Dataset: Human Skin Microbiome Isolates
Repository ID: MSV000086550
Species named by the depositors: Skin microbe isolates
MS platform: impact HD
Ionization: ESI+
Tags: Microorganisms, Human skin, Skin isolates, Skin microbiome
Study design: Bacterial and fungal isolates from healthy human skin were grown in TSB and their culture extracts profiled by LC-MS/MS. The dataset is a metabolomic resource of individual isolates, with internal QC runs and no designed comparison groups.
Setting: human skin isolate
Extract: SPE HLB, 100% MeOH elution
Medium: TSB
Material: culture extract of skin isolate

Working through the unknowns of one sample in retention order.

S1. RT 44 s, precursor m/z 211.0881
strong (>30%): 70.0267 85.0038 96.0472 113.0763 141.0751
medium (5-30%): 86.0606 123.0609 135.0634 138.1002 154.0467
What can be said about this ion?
Fragments with one fitting formula: 86.0606 C4H8NO+.

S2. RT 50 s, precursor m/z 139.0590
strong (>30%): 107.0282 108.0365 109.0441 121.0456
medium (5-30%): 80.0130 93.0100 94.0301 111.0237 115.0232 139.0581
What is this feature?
No confident match or formula.

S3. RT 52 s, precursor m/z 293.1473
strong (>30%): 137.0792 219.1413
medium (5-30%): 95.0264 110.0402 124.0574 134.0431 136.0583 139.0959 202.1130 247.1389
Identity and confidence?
Unknown.

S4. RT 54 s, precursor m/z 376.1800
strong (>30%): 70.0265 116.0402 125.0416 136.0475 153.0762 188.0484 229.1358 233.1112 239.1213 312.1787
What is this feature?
Fragments with one fitting formula: 153.0762 C5H13O5+.

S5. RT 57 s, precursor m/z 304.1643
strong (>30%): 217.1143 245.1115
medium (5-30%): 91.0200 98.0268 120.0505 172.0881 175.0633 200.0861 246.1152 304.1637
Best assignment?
Reads as magnesium adduct ion (MgC14H29O3Cl+). Estimated probability 0.91.

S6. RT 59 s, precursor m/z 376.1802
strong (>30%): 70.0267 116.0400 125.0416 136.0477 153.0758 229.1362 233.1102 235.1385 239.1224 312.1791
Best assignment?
Fragments with one fitting formula: 153.0758 C5H13O5+.

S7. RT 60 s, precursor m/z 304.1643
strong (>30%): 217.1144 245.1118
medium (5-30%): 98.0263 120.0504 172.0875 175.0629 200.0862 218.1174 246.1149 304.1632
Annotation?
Reads as magnesium adduct ion (MgC14H29O3Cl+). Estimated probability 0.91.

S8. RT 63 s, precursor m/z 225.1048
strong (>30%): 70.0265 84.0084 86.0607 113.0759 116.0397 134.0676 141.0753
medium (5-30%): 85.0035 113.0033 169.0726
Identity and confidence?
Not annotated.

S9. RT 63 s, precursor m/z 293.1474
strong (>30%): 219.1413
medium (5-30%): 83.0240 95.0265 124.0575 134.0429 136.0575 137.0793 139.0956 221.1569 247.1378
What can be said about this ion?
Fragments with one fitting formula: 83.0240 C3H3N2O+.

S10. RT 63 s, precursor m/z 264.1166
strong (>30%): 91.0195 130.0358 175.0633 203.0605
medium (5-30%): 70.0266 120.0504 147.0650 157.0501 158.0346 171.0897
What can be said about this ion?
Unknown.

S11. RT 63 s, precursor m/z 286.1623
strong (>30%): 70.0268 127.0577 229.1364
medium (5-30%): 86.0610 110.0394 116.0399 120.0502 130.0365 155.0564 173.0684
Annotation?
No annotation.

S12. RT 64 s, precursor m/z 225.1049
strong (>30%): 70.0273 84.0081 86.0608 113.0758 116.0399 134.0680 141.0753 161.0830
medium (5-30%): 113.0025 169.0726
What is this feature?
Unknown.

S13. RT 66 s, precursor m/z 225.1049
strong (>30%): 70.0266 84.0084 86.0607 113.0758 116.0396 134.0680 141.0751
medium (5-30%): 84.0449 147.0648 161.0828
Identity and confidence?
Fragments with one fitting formula: 84.0449 C4H6NO+. Often a marker: 84.0449 (glutamate or glutamine fragment); isomers are possible.

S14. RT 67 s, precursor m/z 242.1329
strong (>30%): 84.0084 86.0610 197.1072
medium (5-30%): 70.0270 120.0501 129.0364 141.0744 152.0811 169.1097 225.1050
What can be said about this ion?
Mass differences fit NH3 to 225.1050.

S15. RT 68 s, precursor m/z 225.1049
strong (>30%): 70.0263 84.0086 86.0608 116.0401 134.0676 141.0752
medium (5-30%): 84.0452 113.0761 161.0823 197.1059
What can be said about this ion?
Unassigned.

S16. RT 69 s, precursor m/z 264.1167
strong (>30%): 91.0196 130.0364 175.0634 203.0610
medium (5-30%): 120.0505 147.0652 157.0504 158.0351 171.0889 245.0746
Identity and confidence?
No confident match or formula.

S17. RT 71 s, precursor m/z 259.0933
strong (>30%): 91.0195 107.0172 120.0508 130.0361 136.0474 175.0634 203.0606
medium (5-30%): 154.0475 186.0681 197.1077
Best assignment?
No confident match or formula.

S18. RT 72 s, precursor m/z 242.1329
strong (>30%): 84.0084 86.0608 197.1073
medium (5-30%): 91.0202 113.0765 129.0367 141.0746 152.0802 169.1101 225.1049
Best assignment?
Mass differences fit NH3 to 225.1049.

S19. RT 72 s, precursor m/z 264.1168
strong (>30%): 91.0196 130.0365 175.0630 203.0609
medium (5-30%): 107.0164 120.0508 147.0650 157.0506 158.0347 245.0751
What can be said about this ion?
Unassigned.

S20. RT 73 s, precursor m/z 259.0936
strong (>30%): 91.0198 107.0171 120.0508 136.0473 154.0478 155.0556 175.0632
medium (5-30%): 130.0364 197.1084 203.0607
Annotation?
No annotation.

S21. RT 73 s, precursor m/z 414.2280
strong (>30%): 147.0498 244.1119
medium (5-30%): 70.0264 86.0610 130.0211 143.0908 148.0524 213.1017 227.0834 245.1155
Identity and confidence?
Reads as magnesium adduct ion (MgC18H36N3O4S+). Estimated probability 0.63.

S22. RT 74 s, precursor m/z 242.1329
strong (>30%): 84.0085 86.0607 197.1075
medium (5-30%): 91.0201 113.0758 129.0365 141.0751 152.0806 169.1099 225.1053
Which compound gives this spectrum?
Mass differences fit NH3 to 225.1053.

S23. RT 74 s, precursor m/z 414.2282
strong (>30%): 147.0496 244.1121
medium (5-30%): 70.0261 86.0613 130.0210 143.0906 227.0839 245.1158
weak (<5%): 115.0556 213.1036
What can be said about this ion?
Reads as magnesium adduct ion (MgC18H36N3O4S+). Estimated probability 0.63.

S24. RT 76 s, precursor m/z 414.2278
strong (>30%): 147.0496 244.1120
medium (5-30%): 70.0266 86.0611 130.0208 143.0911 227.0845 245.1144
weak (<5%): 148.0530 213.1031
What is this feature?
Reads as magnesium adduct ion (MgC18H36N3O4S+). Estimated probability 0.63.

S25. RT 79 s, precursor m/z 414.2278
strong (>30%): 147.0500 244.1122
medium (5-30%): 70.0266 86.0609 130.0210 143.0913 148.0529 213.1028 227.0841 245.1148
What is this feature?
Reads as magnesium adduct ion (MgC18H36N3O4S+). Estimated probability 0.63.

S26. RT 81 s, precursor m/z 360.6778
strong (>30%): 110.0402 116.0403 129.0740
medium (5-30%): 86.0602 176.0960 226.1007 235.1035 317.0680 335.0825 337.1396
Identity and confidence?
Fragments with one fitting formula: 86.0602 C4H8NO+.

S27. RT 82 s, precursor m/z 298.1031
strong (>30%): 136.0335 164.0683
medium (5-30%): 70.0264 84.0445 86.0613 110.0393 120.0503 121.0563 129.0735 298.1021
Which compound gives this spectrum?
Fragments with one fitting formula: 84.0445 C4H6NO+. Often a marker: 84.0445 (glutamate or glutamine fragment); isomers are possible.

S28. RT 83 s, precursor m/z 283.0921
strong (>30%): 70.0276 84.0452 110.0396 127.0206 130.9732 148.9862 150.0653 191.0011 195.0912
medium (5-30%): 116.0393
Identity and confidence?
Unknown.

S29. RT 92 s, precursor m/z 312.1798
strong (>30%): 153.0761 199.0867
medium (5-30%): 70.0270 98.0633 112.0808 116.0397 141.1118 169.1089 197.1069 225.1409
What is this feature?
Fragments with one fitting formula: 153.0761 C5H13O5+.

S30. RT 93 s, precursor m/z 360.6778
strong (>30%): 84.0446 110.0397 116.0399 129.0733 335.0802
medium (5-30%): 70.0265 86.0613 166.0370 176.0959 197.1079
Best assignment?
Fragments with one fitting formula: 84.0446 C4H6NO+. Often a marker: 84.0446 (glutamate or glutamine fragment); isomers are possible.

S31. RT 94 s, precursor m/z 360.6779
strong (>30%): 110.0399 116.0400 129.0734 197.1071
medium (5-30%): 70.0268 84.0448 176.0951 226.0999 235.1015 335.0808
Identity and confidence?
Fragments with one fitting formula: 84.0448 C4H6NO+. Often a marker: 84.0448 (glutamate or glutamine fragment); isomers are possible.

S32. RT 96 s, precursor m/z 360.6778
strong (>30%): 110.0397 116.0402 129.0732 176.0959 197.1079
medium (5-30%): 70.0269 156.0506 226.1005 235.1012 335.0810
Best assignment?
Unknown.

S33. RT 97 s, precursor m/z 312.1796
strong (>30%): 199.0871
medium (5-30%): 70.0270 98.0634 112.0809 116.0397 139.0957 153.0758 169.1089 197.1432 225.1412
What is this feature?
Fragments with one fitting formula: 153.0758 C5H13O5+.

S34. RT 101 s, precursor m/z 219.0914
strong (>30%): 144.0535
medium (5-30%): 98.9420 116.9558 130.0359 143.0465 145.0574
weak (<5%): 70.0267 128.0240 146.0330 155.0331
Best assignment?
Reads as inorganic or metal-containing ion. This scan alone may not settle the call. Estimated probability 0.78.
